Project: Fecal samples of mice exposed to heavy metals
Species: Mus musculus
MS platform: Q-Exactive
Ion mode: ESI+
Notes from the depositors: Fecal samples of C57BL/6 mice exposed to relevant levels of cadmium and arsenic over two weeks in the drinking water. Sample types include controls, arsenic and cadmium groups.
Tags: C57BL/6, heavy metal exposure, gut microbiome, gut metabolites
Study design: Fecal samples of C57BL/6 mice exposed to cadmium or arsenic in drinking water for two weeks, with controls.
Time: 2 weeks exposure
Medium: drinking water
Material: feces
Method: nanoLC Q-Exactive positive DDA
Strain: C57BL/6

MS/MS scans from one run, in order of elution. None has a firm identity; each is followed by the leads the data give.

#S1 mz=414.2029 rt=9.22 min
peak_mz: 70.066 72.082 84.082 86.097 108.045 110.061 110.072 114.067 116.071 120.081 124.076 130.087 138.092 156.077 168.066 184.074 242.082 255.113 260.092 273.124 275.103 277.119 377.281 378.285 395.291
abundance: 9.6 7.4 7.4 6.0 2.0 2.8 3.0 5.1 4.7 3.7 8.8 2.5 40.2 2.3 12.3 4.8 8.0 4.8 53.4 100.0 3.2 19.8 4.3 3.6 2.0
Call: Low-mass fragments fit 114.067 C4H8N3O+, 86.097 C5H12N+, 84.082 C5H10N+, 72.082 C4H10N+, 70.066 C4H8N+. Formula candidates: C22H28N3O5+ (94% of fragment height). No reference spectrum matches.

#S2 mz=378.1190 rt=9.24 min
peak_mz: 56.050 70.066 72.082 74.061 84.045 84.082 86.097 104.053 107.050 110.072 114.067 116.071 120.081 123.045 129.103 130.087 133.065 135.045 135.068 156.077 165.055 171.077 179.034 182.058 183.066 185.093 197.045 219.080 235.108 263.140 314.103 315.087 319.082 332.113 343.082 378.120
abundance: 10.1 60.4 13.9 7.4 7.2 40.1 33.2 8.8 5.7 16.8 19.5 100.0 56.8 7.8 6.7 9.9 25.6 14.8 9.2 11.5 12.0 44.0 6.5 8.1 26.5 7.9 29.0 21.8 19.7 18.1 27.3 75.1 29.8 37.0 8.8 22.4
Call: Precursor loses CH2O2 to 332.113, CH2O2 + H2O to 314.103. Low-mass fragments fit 171.077 C7H11N2O3+, 156.077 C6H10N3O2+, 123.045 C7H7O2+, 120.081 C8H10N+, 116.071 C5H10NO2+, 107.050 C7H7O+, 86.097 C5H12N+, 84.082 C5H10N+, 84.045 C4H6NO+, 74.061 C3H8NO+, 72.082 C4H10N+, 70.066 C4H8N+, 56.050 C3H6N+. Possible markers: 120.081 (phenylalanine immonium), 86.097 (leucine or isoleucine immonium), 84.082 (lysine or pipecolate immonium). Formula: undetermined. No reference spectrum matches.

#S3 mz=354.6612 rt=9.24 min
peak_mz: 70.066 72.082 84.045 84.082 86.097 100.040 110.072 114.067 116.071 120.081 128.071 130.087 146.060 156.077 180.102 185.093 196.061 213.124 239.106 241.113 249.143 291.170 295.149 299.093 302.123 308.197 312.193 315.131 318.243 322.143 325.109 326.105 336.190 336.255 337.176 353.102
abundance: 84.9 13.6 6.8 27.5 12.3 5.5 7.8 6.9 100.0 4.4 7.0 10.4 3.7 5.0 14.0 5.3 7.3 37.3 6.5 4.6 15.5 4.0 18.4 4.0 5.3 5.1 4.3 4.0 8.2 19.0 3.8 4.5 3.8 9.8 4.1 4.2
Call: Low-mass fragments fit 116.071 C5H10NO2+, 114.067 C4H8N3O+, 100.040 C4H6NO2+, 86.097 C5H12N+, 84.082 C5H10N+, 84.045 C4H6NO+, 72.082 C4H10N+, 70.066 C4H8N+. Possible markers: 84.082 (lysine or pipecolate immonium), 70.066 (proline immonium). Formula: undetermined. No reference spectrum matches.

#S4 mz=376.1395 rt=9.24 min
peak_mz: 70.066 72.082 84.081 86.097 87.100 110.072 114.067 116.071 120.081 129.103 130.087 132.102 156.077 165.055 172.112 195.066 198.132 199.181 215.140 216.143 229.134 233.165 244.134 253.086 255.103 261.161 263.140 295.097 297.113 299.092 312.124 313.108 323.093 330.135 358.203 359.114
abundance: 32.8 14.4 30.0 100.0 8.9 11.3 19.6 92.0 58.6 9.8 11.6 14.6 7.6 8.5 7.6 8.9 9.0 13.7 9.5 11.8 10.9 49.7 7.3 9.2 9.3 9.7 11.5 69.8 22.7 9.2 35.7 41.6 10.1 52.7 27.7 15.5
label: [C4H8N+] [C4H10N+] [C5H10N+] [C5H12N+] - - - [C5H10NO2+] [C8H10N+] - [C6H12NO2+] [C6H14NO2+] - [C9H9O3+] [C12H14N+] [C10H11O4+] - - - - - - [C15H18NO2+] [C16H13O3+] [C16H15O3+] - - [C18H15O4+ loss of CH7NO3] [C18H17O4+ loss of CH5NO3] [C17H15O5+ loss of C2H7NO2] [C18H18NO4+ loss of CH2O2 + H2O] [C18H17O5+ loss of CH5NO2] [C19H15O5+ loss of 2 H2O + NH3] [C18H20NO5+ loss of CH2O2] - [C19H19O7+ loss of NH3]
Call: Tentative composition C19H22NO7+.

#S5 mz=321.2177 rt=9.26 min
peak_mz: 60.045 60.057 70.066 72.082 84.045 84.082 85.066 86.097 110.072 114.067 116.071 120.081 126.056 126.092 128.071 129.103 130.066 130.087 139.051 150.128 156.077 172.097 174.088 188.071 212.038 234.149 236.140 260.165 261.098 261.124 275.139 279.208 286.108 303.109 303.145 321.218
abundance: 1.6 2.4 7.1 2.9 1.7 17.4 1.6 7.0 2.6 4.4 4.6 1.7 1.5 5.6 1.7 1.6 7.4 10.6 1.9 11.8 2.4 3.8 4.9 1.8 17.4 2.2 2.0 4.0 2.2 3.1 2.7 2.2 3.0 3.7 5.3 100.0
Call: Precursor loses C2H2O to 279.208. Low-mass fragments fit 150.128 C10H16N+, 139.051 C6H7N2O2+, 130.066 C9H8N+, 126.056 C6H8NO2+, 120.081 C8H10N+, 116.071 C5H10NO2+, 114.067 C4H8N3O+, 86.097 C5H12N+, 85.066 C5H9O+, 84.082 C5H10N+, 84.045 C4H6NO+, 72.082 C4H10N+, 70.066 C4H8N+, 60.045 C2H6NO+. Possible markers: 130.066 (indole methylene), 86.097 (leucine or isoleucine immonium), 84.082 (lysine or pipecolate immonium). Formula: undetermined. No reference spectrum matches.

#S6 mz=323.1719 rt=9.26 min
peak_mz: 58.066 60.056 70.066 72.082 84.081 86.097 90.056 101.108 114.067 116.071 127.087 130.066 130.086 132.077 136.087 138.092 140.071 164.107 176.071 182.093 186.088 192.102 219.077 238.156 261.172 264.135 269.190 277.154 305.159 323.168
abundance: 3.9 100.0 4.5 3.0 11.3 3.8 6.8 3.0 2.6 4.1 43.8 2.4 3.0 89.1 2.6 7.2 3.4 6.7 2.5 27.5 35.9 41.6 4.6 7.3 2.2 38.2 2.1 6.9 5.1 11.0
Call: Formula candidates: C15H23N4O4+ (94% of fragment height). If right, neutral C15H22N4O4, [M+H]+. Under C15H23N4O4+: fragment formulas: 264.135 C13H18N3O3+, 238.156 C12H20N3O2+, 219.077 C11H11N2O3+, 192.102 C11H14NO2+, 186.088 C7H12N3O3+, 182.093 C8H12N3O2+, 164.107 C10H14NO+, 138.092 C8H12NO+, 132.077 C4H10N3O2+, 127.087 C6H11N2O+, 116.071 C5H10NO2+, 90.056 C3H8NO2+, 84.081 C5H10N+, 70.066 C4H8N+. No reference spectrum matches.

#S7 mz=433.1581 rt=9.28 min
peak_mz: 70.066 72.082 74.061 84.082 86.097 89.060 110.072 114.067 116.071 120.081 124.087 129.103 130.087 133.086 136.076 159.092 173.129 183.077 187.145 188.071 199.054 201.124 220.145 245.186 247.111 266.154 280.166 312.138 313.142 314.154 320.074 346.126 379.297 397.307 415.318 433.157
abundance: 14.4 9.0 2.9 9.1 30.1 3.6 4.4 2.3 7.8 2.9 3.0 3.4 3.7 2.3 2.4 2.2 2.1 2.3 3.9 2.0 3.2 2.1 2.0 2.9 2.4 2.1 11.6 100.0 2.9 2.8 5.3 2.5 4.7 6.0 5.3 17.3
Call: Low-mass fragments fit 116.071 C5H10NO2+, 86.097 C5H12N+, 84.082 C5H10N+, 72.082 C4H10N+, 70.066 C4H8N+. Possible markers: 86.097 (leucine or isoleucine immonium). Formula: undetermined. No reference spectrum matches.

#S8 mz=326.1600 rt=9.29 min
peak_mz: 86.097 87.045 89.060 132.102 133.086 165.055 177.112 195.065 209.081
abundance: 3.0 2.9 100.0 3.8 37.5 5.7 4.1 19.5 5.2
label: - - [C4H9O2+] - [C6H13O3+] [C9H9O3+] [C8H17O4+] [C10H11O4+] [C11H13O4+]
Call: Tentative composition C16H24NO6+. This scan alone may not settle the call.

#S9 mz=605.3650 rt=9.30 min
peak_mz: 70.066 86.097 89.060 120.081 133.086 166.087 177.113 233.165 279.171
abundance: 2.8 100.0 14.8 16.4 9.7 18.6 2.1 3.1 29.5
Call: Low-mass fragments fit 120.081 C8H10N+, 89.060 C4H9O2+, 86.097 C5H12N+. Possible markers: 120.081 (phenylalanine immonium), 86.097 (leucine or isoleucine immonium). Formula candidates: C29H53N2O11+ (94% of fragment height). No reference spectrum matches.

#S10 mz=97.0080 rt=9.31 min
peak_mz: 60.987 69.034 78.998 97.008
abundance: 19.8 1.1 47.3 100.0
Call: Precursor loses H2O to 78.998, 2 H2O to 60.987. Formula: undetermined. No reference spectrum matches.

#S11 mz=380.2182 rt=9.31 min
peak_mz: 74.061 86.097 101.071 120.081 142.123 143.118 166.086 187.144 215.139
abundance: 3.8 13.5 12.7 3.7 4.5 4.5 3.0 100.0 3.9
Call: C19H30N3O5+; most likely C19H29N3O5 as [M+H]+. No structure assigned.

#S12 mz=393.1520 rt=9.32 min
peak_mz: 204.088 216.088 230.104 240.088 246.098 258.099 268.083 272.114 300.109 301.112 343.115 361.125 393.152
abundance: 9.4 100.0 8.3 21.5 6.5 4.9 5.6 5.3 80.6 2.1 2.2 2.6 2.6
label: - [C9H14NO5+] - [C11H14NO5+] - - - - [C11H16N4O6+•] - - - [C16H21N6O6+ (precursor)]
Call: [M+H]+ of C16H20N6O6; best candidate, uncertain: COC(=O)NC(C(=O)OC)C(O)Cc1c(C)nc2n(C)c3nc[nH]c3c(=O)n12. Class: Carboxylic acids and derivatives.
Possible structures for C16H20N6O6 [M+H]+ (probability): COC(=O)NC(C(=O)OC)C(O)Cc1c(C)nc2n(C)c3nc[nH]c3c(=O)n12 0.67; COC(=O)NC(CC(O)c1c(C)nc2n(C)c3nc[nH]c3c(=O)n12)C(=O)OC (in silico) 0.03; none of these 0.30

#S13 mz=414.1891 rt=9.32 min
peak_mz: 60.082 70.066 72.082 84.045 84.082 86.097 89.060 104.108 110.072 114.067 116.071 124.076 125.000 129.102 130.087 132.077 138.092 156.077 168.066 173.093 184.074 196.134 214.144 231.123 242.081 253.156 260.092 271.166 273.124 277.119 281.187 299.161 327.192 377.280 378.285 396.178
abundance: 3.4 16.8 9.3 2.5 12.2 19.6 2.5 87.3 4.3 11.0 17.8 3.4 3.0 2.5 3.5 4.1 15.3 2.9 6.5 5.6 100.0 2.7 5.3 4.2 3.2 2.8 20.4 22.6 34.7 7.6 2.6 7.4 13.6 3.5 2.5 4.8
label: - [C4H8N+] [C4H10N+] - [C5H10N+] [C5H12N+] - [C5H14NO+] - - [C5H10NO2+] - - - - - [C8H12NO+] - [C8H10NO3+] - [C5H15NO4P+] - [C11H20NO3+] [C11H19O5+] - - - - - - - - - - - -
Call: Tentatively the lipid LPC 8:1;O2 (C16H32NO9P, [M+H]+).

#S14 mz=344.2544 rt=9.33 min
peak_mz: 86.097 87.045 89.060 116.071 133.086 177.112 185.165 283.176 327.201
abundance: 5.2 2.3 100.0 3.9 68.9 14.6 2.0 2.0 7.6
label: [C5H12N+] - - - - - - - -
Call: C17H34N3O4+; most likely C17H33N3O4 as [M+H]+. No structure assigned. This scan alone may not settle the call.

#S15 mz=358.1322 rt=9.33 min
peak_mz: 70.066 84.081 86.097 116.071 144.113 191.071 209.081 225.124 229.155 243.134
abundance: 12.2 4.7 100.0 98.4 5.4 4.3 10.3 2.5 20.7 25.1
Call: Low-mass fragments fit 144.113 C6H14N3O+, 116.071 C5H10NO2+, 86.097 C5H12N+, 70.066 C4H8N+. Possible markers: 86.097 (leucine or isoleucine immonium). Formula: undetermined. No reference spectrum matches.

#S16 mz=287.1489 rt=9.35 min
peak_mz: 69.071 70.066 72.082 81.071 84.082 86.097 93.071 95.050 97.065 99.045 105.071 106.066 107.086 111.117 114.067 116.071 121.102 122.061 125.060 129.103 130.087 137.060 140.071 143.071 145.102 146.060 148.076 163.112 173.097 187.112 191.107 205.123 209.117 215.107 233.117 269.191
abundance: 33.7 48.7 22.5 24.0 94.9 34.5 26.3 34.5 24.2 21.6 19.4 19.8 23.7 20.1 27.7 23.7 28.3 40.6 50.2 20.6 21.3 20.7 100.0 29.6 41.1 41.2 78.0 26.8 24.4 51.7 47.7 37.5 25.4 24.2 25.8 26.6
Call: Precursor loses 3 H2O to 233.117, C6H8O6 to 111.117, C6H12O6 to 107.086. Low-mass fragments fit 121.102 C9H13+, 116.071 C5H10NO2+, 114.067 C4H8N3O+, 111.117 C8H15+, 107.086 C8H11+, 106.066 C7H8N+, 105.071 C8H9+, 99.045 C5H7O2+, 97.065 C6H9O+, 95.050 C6H7O+, 93.071 C7H9+, 86.097 C5H12N+, 84.082 C5H10N+, 81.071 C6H9+, 72.082 C4H10N+, 70.066 C4H8N+, 69.071 C5H9+. Possible markers: 86.097 (leucine or isoleucine immonium), 84.082 (lysine or pipecolate immonium), 70.066 (proline immonium). Formula: undetermined. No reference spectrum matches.
